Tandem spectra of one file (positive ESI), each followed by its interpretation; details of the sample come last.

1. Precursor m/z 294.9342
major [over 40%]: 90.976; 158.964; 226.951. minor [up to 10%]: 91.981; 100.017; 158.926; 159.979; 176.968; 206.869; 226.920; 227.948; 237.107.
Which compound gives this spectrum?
Reads as inorganic or metal-containing ion. RT 631 s.

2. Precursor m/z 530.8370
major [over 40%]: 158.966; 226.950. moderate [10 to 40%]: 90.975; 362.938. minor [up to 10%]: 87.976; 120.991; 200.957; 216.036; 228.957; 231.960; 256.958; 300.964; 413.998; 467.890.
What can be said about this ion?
Reads as inorganic or metal-containing ion. RT 630 s.

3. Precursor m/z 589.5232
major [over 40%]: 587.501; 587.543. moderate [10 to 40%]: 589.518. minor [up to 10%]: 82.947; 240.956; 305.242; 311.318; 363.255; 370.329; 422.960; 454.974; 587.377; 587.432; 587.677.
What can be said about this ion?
Ion formula probably C38H69O4+. A better scan would help confirm this. RT 631 s.

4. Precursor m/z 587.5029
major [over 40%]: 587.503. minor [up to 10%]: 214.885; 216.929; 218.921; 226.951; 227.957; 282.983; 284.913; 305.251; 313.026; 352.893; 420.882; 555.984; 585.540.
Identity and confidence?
Ion formula probably C36H68NaO4+. This ion alone may not settle the call. RT 625 s.

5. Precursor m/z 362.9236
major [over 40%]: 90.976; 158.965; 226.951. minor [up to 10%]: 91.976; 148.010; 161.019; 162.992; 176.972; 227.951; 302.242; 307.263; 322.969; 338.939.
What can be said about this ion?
Reads as inorganic or metal-containing ion. RT 625 s.

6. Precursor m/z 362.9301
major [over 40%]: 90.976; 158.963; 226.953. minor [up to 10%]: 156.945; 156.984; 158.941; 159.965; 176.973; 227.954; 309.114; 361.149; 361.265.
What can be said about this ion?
Reads as inorganic or metal-containing ion. RT 629 s.

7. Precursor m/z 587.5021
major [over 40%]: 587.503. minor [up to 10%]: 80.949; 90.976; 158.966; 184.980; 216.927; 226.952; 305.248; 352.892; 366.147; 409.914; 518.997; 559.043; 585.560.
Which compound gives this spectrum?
Ion formula probably C36H68NaO4+. This ion alone may not settle the call. RT 626 s.

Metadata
Mass spectrometer: impact
Method: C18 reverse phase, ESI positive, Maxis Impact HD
Run type: blank
Title: Malawi Legume Study
